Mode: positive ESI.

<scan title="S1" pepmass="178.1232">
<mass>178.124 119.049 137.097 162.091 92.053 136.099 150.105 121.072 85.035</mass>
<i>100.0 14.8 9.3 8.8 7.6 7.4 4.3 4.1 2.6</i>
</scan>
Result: Ion formula probably C11H16NO+. Confidence 0.87. RT = 14.6 min.
Peaks:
- m/z 178.124 precursor
- m/z 162.091 C10H12NO+ loss of CH4
- m/z 137.097 C9H13O+ loss of C2H3N
- m/z 119.049 C8H7O+ loss of C3H9N

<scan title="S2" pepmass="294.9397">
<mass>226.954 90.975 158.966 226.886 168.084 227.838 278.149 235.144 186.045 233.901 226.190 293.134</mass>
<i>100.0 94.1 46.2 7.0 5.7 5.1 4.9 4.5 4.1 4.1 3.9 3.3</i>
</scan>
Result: Probably not a sample metabolite as such: salt cluster ion, C4O4F6Na3+. Confidence 0.97. RT = 14.6 min

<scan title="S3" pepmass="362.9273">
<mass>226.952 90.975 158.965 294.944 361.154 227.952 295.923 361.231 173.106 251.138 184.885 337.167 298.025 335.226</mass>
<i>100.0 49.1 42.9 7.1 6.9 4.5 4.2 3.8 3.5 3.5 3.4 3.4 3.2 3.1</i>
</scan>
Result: Likely inorganic or metal-containing ion. Confidence 0.80. RT = 14.6 min

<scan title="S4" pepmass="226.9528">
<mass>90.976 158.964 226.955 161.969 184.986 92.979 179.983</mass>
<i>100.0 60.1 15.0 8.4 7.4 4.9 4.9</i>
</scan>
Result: Probably not a sample metabolite as such: salt cluster ion, C3HO4F3Na3+. Confidence 0.97. RT = 14.6 min

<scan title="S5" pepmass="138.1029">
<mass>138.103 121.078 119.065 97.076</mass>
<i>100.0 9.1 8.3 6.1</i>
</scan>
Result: Composition C7H12N3+; not identified further. A better scan would help confirm this. RT = 14.6 min

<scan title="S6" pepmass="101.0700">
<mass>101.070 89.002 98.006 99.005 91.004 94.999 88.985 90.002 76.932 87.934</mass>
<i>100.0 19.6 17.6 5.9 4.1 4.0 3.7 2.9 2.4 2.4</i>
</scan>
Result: Ion formula probably C4H9N2O+. A better scan would help confirm this. RT = 14.7 min

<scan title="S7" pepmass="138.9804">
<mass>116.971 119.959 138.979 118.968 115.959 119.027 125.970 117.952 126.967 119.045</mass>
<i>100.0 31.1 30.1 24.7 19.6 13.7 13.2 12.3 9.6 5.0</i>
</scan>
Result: Likely inorganic or metal-containing ion. Confidence 0.80. RT = 14.7 min

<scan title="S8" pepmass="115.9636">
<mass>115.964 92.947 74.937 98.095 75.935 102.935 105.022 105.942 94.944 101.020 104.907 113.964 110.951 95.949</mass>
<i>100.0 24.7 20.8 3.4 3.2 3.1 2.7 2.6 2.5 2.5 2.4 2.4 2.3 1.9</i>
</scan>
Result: Likely inorganic or metal-containing ion. A better scan would help confirm this. Confidence 0.69. RT = 14.7 min

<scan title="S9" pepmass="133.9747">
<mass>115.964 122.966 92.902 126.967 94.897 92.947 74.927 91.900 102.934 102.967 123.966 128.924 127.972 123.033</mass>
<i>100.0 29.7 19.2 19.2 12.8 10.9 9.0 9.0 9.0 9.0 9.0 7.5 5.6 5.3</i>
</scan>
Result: Likely inorganic or metal-containing ion. Confidence 0.80. RT = 14.7 min

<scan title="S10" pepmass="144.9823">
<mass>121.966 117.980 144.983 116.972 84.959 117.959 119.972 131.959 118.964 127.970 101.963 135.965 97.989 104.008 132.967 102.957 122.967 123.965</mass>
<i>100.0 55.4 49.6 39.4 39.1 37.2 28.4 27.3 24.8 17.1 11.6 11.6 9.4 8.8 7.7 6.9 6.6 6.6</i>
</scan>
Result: Likely inorganic or metal-containing ion. Confidence 0.80. RT = 14.7 min

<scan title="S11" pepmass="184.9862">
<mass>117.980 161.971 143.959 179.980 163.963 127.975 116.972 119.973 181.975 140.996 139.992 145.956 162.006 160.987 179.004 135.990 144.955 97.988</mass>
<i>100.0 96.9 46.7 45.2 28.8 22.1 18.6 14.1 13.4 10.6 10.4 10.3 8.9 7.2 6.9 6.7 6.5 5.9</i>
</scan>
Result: Likely inorganic or metal-containing ion. Confidence 0.80. RT = 14.7 min

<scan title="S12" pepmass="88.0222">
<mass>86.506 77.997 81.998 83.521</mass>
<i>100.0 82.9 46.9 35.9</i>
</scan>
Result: Composition C3H6NS+; not identified further. A better scan would help confirm this. RT = 14.7 min

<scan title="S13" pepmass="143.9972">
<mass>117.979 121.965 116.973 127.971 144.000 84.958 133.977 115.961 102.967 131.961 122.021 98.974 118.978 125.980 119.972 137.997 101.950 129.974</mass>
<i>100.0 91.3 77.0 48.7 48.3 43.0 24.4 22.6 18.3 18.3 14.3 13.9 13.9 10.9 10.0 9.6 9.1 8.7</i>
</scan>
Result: Likely inorganic or metal-containing ion. Confidence 0.80. RT = 14.7 min

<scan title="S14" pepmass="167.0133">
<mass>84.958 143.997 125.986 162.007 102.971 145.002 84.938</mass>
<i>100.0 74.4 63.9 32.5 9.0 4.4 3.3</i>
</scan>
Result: Likely inorganic or metal-containing ion. Confidence 0.80. RT = 14.7 min

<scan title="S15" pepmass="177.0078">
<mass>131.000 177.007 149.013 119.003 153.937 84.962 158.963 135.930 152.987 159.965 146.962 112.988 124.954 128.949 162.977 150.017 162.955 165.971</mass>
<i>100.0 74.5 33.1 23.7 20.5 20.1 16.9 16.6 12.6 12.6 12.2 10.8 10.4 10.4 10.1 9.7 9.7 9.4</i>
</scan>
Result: Likely metal adduct ion. A better scan would help confirm this. Confidence 0.95. RT = 14.8 min

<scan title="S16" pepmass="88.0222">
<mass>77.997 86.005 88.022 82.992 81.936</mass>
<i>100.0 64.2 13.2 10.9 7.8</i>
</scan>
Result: Composition C3H6NS+; not identified further. A better scan would help confirm this. RT = 14.8 min

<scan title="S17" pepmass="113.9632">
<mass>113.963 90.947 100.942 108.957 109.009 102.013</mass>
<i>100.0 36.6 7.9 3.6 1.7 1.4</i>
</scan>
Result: Likely inorganic or metal-containing ion. Confidence 0.80. RT = 14.8 min

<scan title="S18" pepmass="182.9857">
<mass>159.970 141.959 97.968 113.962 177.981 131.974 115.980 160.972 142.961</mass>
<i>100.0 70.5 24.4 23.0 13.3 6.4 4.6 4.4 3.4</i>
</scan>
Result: Likely inorganic or metal-containing ion. Confidence 0.80. RT = 14.9 min

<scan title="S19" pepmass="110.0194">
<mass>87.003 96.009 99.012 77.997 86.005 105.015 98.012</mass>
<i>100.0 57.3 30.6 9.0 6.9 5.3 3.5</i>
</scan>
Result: Probably not a sample metabolite as such: magnesium adduct ion, MgC2H7O2Na+. Confidence 0.81. RT = 14.9 min

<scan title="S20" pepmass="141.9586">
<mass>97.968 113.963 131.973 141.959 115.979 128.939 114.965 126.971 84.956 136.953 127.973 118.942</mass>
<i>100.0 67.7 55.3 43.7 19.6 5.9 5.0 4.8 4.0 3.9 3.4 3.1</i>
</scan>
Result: Likely inorganic or metal-containing ion. Confidence 0.80. RT = 14.9 min

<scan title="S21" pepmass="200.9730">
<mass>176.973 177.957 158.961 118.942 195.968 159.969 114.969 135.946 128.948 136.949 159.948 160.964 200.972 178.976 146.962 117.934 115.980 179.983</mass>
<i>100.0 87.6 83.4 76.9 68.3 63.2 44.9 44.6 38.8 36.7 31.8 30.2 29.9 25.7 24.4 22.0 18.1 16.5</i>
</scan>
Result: Likely inorganic or metal-containing ion. Confidence 0.80. RT = 14.9 min

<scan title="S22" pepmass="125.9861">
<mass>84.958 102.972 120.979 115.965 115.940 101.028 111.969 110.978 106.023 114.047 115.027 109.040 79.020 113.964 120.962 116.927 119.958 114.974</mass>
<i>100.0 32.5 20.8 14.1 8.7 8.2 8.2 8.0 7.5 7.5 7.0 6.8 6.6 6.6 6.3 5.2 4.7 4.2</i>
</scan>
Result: Likely inorganic or metal-containing ion. Confidence 0.80. RT = 14.9 min

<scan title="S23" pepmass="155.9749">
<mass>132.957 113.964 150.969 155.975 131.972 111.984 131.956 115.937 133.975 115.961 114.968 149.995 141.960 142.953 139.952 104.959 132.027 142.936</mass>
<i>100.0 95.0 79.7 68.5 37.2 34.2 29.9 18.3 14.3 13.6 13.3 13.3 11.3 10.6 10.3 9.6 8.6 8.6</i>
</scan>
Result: Likely inorganic or metal-containing ion. Confidence 0.80. RT = 14.9 min

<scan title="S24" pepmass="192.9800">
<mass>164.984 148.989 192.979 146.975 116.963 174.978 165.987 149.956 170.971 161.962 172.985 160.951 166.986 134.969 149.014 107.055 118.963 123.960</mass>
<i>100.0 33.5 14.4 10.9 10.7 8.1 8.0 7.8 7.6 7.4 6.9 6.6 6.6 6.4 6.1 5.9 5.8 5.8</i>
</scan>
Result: Likely inorganic or metal-containing ion. A better scan would help confirm this. Confidence 0.78. RT = 15.0 min

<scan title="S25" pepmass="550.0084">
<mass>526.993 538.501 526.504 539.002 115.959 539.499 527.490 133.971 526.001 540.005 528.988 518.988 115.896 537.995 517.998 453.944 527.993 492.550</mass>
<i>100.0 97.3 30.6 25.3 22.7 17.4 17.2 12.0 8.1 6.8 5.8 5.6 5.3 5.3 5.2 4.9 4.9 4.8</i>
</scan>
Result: Likely inorganic or metal-containing ion. A better scan would help confirm this. Confidence 0.75. RT = 15.0 min

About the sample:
Sample origin: Mus musculus
MS platform: maXis
Preparation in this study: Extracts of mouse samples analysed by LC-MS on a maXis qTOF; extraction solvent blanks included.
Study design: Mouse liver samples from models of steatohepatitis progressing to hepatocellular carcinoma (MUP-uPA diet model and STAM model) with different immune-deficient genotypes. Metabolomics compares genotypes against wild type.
Sample metadata: model: MUP-uPA; genotype: Cd8a knockout
Study: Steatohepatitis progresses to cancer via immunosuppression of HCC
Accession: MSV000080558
